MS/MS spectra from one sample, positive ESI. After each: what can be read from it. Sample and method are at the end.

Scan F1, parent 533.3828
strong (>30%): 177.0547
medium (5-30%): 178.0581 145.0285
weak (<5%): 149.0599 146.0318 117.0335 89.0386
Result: [M+H]+ of C32H52O6; probably COc1cc(C=CC(=O)OCCCCCCCCCCCCCCCCCCCCCC(=O)O)ccc1O or a near isomer. Class: Cinnamic acids and derivatives. Observed at 362 s.
Assigned peaks: 145.0285 C9H5O2+ | 177.0547 C10H9O3+
Structure candidates for C32H52O6 [M+H]+, most likely first: COc1cc(C=CC(=O)OCCCCCCCCCCCCCCCCCCCCCC(=O)O)ccc1O 0.71 | not listed 0.29

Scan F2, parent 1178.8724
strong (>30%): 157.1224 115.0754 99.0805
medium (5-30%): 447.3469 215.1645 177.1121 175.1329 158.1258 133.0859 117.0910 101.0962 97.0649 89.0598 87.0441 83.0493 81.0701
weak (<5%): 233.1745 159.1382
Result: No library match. No confident formula. Low-mass fragments fit 89.0598 C4H9O2+, 87.0441 C4H7O2+, 81.0701 C6H9+. Often a marker: 89.0598 (polyethylene glycol unit); isomers are possible. Observed at 364 s.

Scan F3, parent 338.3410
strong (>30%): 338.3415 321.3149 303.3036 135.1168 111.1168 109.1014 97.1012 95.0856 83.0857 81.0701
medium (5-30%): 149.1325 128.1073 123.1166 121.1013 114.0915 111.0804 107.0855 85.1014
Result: C22H44NO+; most likely C22H43NO as [M+H]+. No structure assigned. Class: Fatty Acyls. Observed at 372 s.
Assigned peaks: 81.0701 C6H9+ | 83.0857 C6H11+ | 85.1014 C6H13+ | 95.0856 C7H11+ | 97.1012 C7H13+ | 107.0855 C8H11+ | 109.1014 C8H13+ | 111.0804 C7H11O+ | 111.1168 C8H15+ | 114.0915 C6H12NO+ | 121.1013 C9H13+ | 123.1166 C9H15+ | 128.1073 C7H14NO+ | 135.1168 C10H15+ | 149.1325 C11H17+ | 303.3036 C22H39+ loss of H2O + NH3 | 321.3149 C22H41O+ loss of NH3 | 338.3415 precursor

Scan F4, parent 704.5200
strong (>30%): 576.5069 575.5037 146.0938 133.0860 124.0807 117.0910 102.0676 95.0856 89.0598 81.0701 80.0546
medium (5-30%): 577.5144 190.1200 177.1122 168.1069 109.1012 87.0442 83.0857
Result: C38H75NO8P+; most likely C38H71O8P as [M+NH4]+. No structure assigned. Observed at 379 s.
Assigned peaks: 81.0701 C6H9+ | 83.0857 C6H11+ | 87.0442 C4H7O2+ | 95.0856 C7H11+ | 109.1012 C8H13+ | 117.0910 C6H13O2+ | 575.5037 C37H67O4+

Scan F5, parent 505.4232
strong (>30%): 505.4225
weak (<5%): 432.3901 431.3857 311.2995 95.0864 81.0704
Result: C30H58NaO4+; most likely C30H58O4 as [M+Na]+. No structure assigned. This ion alone may not settle the call. Observed at 380 s.
Assigned peaks: 81.0704 C6H9+ | 95.0864 C7H11+ | 505.4225 precursor

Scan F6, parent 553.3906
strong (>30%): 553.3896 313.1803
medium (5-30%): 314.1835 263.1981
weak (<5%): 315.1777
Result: C30H58NaO5S+; most likely C30H58O5S as [M+Na]+. No structure assigned. Observed at 396 s.
Assigned peaks: 263.1981 C15H28NaO2+ | 313.1803 C15H30NaO3S+ | 553.3896 precursor
Structure candidates for C30H58O5S [M+Na]+, most likely first: Didodecyl 3,3'-sulphinylbispropionate, CCCCCCCCCCCCOC(=O)CC[S+]([O-])CCC(=O)OCCCCCCCCCCCC 0.37 | not listed 0.63

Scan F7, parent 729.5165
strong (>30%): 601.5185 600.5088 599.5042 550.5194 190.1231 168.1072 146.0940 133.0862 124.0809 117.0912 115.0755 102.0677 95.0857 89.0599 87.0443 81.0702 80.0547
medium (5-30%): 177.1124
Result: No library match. No confident formula. Low-mass fragments fit 95.0857 C7H11+, 89.0599 C4H9O2+, 87.0443 C4H7O2+, 81.0702 C6H9+. Often a marker: 89.0599 (polyethylene glycol unit); isomers are possible. Observed at 402 s.

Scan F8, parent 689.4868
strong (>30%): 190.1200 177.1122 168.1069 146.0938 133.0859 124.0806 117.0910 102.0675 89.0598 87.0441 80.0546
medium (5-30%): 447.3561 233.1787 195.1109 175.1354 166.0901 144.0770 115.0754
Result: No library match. No confident formula. Low-mass fragments fit 89.0598 C4H9O2+, 87.0441 C4H7O2+. Often a marker: 89.0598 (polyethylene glycol unit); isomers are possible. Observed at 409 s.

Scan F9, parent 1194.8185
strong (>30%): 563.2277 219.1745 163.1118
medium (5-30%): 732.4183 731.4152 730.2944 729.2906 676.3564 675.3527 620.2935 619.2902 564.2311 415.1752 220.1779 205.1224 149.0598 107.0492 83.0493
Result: Likely Antioxidant 1010, CC(C)(C)c1cc(CCC(=O)OCC(COC(=O)CCc2cc(C(C)(C)C)c(O)c(C(C)(C)C)c2)(COC(=O)CCc2cc(C(C)(C)C)c(O)c(C(C)(C)C)c2)COC(=O)CCc2cc(C(C)(C)C)c(O)c(C(C)(C)C)c2)cc(C(C)(C)C)c1O (C73H108O12, [M+NH4]+). Observed at 411 s.
Assigned peaks: 83.0493 C5H7O+ | 107.0492 C7H7O+ hydroxybenzyl | 149.0598 C9H9O2+ | 163.1118 C11H15O+ | 205.1224 C13H17O2+ | 219.1745 C15H23O+ from *Cc1cc(C(C)(C)C)c(O)c(C(C)(C)C)c1 | 415.1752 C23H27O7+ | 675.3527 C40H51O9+ | 729.2906 C41H45O12+ | 731.4152 C44H59O9+
Structure candidates for C73H108O12 [M+NH4]+, most likely first: Antioxidant 1010, CC(C)(C)c1cc(CCC(=O)OCC(COC(=O)CCc2cc(C(C)(C)C)c(O)c(C(C)(C)C)c2)(COC(=O)CCc2cc(C(C)(C)C)c(O)c(C(C)(C)C)c2)COC(=O)CCc2cc(C(C)(C)C)c(O)c(C(C)(C)C)c2)cc(C(C)(C)C)c1O 0.84 | not listed 0.16

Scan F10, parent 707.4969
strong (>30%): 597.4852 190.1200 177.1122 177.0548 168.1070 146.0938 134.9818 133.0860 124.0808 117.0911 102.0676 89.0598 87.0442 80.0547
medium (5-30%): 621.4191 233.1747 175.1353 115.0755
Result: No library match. No confident formula. Low-mass fragments fit 89.0598 C4H9O2+, 87.0442 C4H7O2+. Often a marker: 89.0598 (polyethylene glycol unit); isomers are possible. Observed at 415 s.

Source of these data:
Sample origin: Zea mays
Instrument: Q-Exactive
Study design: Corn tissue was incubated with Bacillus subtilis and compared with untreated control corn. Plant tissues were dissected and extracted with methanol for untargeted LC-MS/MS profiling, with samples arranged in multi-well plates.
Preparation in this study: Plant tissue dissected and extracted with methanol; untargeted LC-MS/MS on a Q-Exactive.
Material: corn plant tissue
Treatment: untreated control
Extract: methanol
Title: Corn-Bacillus Interaction V
MassIVE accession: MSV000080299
